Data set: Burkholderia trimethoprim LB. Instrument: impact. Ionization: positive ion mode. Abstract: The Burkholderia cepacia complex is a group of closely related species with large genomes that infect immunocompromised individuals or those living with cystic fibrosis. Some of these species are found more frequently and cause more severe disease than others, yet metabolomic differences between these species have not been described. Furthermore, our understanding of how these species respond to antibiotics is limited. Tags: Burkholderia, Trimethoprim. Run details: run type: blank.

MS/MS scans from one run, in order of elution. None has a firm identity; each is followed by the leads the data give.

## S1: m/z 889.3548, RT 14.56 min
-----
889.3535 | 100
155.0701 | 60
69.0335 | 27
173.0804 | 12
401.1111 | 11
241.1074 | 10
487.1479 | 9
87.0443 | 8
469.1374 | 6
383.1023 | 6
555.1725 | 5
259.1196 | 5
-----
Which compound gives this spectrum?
By mass alone: 155.0701 C8H11O3+, 87.0443 C4H7O2+, 69.0335 C4H5O+.

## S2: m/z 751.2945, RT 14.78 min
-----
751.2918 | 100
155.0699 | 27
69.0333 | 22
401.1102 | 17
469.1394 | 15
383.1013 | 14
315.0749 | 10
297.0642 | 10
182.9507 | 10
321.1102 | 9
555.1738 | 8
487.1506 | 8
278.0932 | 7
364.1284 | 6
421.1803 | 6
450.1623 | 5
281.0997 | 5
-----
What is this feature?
By mass alone: 155.0699 C8H11O3+, 69.0333 C4H5O+.

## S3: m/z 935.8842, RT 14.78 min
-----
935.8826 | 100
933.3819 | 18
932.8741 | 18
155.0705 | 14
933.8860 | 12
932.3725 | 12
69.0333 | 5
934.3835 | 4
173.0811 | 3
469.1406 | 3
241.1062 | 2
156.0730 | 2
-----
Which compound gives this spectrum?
By mass alone: 155.0705 C8H11O3+, 69.0333 C4H5O+.

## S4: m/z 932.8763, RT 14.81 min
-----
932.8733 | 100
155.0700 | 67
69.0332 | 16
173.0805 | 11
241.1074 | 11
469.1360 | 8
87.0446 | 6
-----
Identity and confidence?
By mass alone: 155.0700 C8H11O3+, 69.0332 C4H5O+.

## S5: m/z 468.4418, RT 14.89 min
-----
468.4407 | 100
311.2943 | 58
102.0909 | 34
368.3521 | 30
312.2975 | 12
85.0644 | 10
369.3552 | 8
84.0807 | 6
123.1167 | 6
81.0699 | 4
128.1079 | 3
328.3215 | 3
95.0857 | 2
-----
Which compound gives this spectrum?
[M+H]+ of C29H57NO3; a weak lead is CCCCCCCCCCCCCCCCCC(=O)OCCN1C(C)(C)CC(O)CC1(C)C or something close to it. Likely class: Fatty Acyls. (p = 0.60).
Annotated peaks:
- 81.0699 = C6H9+
- 84.0807 = C5H10N+
- 85.0644 = C5H9O+
- 95.0857 = C7H11+
- 102.0909 = C5H12NO+
- 123.1167 = C9H15+
- 311.2943 = C20H39O2+
- 328.3215 = C20H42NO2+
- 368.3521 = C23H46NO2+
- 468.4407 = precursor
Possible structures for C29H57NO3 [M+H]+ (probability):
- CCCCCCCCCCCCCCCCCC(=O)OCCN1C(C)(C)CC(O)CC1(C)C: 60%
- other: 40%

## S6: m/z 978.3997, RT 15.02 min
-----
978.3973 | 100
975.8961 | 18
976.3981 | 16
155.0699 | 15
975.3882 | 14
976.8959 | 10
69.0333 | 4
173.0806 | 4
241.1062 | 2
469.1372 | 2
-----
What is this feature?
By mass alone: 173.0806 C8H13O4+, 155.0699 C8H11O3+, 69.0333 C4H5O+.

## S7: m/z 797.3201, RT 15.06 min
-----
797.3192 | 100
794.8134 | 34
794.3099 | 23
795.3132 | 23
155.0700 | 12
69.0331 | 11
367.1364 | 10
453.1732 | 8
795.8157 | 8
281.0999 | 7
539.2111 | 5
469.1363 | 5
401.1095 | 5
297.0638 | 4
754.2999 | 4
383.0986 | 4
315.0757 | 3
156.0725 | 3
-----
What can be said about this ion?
By mass alone: 155.0700 C8H11O3+, 69.0331 C4H5O+.

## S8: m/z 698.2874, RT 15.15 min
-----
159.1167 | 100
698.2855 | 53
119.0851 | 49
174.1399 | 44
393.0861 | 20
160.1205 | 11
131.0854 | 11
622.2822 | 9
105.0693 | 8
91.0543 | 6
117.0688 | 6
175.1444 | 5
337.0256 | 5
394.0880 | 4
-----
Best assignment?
By mass alone: 159.1167 C12H15+, 131.0854 C10H11+, 119.0851 C9H11+, 105.0693 C8H9+, 91.0543 C7H7+.

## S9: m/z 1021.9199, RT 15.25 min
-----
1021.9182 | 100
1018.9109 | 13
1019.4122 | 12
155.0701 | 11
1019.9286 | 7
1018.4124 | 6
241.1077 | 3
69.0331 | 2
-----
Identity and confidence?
By mass alone: 155.0701 C8H11O3+, 69.0331 C4H5O+.

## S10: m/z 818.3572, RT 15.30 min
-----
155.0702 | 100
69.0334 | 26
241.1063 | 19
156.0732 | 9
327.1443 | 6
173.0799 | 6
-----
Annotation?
By mass alone: 155.0702 C8H11O3+, 69.0334 C4H5O+.

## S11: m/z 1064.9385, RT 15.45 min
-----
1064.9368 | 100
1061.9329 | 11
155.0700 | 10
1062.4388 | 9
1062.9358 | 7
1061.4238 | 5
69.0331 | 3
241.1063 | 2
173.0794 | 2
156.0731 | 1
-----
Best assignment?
By mass alone: 155.0700 C8H11O3+, 69.0331 C4H5O+.

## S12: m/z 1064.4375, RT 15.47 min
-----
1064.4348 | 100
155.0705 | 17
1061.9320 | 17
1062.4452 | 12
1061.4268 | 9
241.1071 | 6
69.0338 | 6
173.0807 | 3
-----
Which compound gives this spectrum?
By mass alone: 173.0807 C8H13O4+, 155.0705 C8H11O3+, 69.0338 C4H5O+.

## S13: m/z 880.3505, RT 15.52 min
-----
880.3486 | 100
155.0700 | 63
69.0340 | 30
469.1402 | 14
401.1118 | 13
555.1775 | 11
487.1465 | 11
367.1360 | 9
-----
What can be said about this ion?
By mass alone: 155.0700 C8H11O3+, 69.0340 C4H5O+.

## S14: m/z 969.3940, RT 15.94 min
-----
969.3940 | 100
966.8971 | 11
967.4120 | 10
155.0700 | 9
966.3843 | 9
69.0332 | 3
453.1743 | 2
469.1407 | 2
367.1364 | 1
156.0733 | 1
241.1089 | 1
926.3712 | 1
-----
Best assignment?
By mass alone: 155.0700 C8H11O3+, 69.0332 C4H5O+.

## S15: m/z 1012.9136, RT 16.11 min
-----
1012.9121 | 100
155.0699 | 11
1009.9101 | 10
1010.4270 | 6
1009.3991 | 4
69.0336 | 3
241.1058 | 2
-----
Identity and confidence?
By mass alone: 155.0699 C8H11O3+, 69.0336 C4H5O+.

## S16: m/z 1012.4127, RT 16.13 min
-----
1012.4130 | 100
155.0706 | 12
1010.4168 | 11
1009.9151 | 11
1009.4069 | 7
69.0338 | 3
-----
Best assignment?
By mass alone: 155.0706 C8H11O3+, 69.0338 C4H5O+.

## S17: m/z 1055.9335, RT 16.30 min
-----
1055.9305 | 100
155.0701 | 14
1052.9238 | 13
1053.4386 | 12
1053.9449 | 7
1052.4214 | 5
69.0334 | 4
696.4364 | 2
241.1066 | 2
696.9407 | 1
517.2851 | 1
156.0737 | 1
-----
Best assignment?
By mass alone: 155.0701 C8H11O3+, 69.0334 C4H5O+.

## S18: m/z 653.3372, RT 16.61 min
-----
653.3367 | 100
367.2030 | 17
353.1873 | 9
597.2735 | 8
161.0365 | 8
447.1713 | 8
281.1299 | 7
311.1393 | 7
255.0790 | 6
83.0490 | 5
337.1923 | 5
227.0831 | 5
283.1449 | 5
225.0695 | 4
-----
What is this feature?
Best ion formula, uncertain: C34H55O8P2+. (p = 0.54).
Annotated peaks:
- 83.0490 = C5H7O+
- 161.0365 = C6H10O3P+
- 227.0831 = C11H16O3P+
- 281.1299 = C15H22O3P+
- 283.1449 = C15H24O3P+
- 311.1393 = C16H24O4P+
- 337.1923 = C19H30O3P+
- 353.1873 = C19H30O4P+
- 367.2030 = C20H32O4P+
- 597.2735 = C30H47O8P2+ loss of C4H8
- 653.3367 = precursor

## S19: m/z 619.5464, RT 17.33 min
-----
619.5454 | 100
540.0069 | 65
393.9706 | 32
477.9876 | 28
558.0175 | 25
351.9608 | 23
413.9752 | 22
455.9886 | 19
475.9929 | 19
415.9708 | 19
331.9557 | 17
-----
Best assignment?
Reads as inorganic or metal-containing ion. (p = 0.80)

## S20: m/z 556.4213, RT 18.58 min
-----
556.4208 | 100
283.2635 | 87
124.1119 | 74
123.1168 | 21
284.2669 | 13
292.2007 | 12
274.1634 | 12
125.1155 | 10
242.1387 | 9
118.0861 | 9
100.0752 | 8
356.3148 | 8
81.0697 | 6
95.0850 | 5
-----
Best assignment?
Candidate ion formulas, none certain: C31H58NO7+ (score 0.76, explains 74%). Under C31H58NO7+: peaks explained: 356.3148 C21H42NO3+, 283.2635 C18H35O2+, 242.1387 C12H20NO4+, 124.1119 C8H14N+, 123.1168 C9H15+, 118.0861 C5H12NO2+, 100.0752 C5H10NO+, 95.0850 C7H11+, 81.0697 C6H9+.

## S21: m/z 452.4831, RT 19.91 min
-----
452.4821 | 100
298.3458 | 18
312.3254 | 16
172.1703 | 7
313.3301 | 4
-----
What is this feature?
Ion C30H62NO+, likely [M+H]+ of C30H61NO; structure open. Likely class: Fatty Acyls. (p = 0.85).
Annotated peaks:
- 172.1703 = C10H22NO+
- 298.3458 = C20H44N+
- 312.3254 = C20H42NO+
- 452.4821 = precursor
Possible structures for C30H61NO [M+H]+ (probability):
- N,N-didecyldecanamide, CCCCCCCCCCN(CCCCCCCCCC)C(=O)CCCCCCCCC: 46%
- other: 54%
